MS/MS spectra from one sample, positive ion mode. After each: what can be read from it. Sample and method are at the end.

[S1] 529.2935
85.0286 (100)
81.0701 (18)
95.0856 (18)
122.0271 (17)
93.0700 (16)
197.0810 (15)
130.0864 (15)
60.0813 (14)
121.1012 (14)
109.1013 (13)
Ranked ion formulas (unconfirmed): C26H45N2O7S+ 0.08. Low-mass fragments fit 130.0864 C6H12NO2+, 109.1013 C8H13+, 95.0856 C7H11+, 93.0700 C7H9+, 85.0286 C4H5O2+, 81.0701 C6H9+, 60.0813 C3H10N+. Possible markers: 85.0286 (the acylcarnitine marker). RT = 3.9 min

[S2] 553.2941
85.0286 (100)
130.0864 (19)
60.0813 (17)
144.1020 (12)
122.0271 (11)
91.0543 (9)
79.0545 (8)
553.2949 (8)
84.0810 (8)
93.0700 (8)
Ranked ion formulas (unconfirmed): C28H45N2O7S+ 0.19. Low-mass fragments fit 144.1020 C7H14NO2+, 130.0864 C6H12NO2+, 93.0700 C7H9+, 91.0543 C7H7+, 85.0286 C4H5O2+, 84.0810 C5H10N+, 79.0545 C6H7+, 60.0813 C3H10N+. Possible markers: 85.0286 (the acylcarnitine marker). RT = 3.9 min

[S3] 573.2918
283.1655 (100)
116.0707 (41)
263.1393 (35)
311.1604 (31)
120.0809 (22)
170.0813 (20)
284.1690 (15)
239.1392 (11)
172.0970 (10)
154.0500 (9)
Low-mass fragments fit 172.0970 C8H14NO3+, 170.0813 C8H12NO3+, 154.0500 C7H8NO3+, 120.0809 C8H10N+, 116.0707 C5H10NO2+. Possible markers: 120.0809 (phenylalanine immonium). RT = 3.9 min

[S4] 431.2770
431.2772 (100) C24H40NaO5+ precursor
134.0272 (20)
95.0856 (17) C7H11+
81.0702 (16) C6H9+
109.1014 (14) C8H13+
255.2108 (14) C19H27+ (C5H13NaO5 lost)
413.3050 (13)
121.1014 (11)
147.1171 (11) C11H15+
107.0857 (10) C8H11+
C24H40NaO5+; most likely C24H40O5 as [M+Na]+. No structure assigned. Likely class: Steroids and steroid derivatives. RT = 3.9 min

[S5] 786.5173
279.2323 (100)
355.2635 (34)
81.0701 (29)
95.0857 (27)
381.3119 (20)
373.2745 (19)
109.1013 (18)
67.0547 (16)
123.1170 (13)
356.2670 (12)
Low-mass fragments fit 123.1170 C9H15+, 109.1013 C8H13+, 95.0857 C7H11+, 81.0701 C6H9+, 67.0547 C5H7+. RT = 4.0 min

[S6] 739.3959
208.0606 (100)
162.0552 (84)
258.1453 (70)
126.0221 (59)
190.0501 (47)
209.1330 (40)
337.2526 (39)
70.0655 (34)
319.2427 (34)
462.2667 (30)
Ranked ion formulas (unconfirmed): C36H59N4O10S+ 0.15. Low-mass fragments fit 70.0655 C4H8N+. Possible markers: 70.0655 (proline immonium). RT = 4.0 min

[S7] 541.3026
251.1756 (100) C14H23N2O2+
138.0915 (92) C8H12NO+
116.0707 (54) C5H10NO2+
279.1706 (47) C15H23N2O3+
162.1126 (37) C7H16NO3+
120.0809 (35) C8H10N+
207.1494 (24) C12H19N2O+
263.1393 (20) C14H19N2O3+
140.1071 (18) C8H14NO+
252.1792 (14)
C29H41N4O6+; most likely C29H40N4O6 as [M+H]+. No structure assigned. RT = 4.0 min

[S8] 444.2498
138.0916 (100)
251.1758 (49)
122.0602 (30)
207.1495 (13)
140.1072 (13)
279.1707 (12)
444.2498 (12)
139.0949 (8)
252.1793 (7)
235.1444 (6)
Ranked ion formulas (unconfirmed): C24H34N3O5+ 0.64. The first would be C24H33N3O5 as [M+H]+. Assuming C24H34N3O5+: fragments: 279.1707 C15H23N2O3+, 251.1758 C14H23N2O2+, 235.1444 C13H19N2O2+, 207.1495 C12H19N2O+, 140.1072 C8H14NO+, 138.0916 C8H12NO+, 122.0602 C7H8NO+. RT = 4.0 min

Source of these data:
Organism or sample type: Mus musculus
Instrument: Q Exactive
Material: feces
Method: C18 positive mode DDA Q Exactive
Study: Maternal Infant Mouse Antibiotics
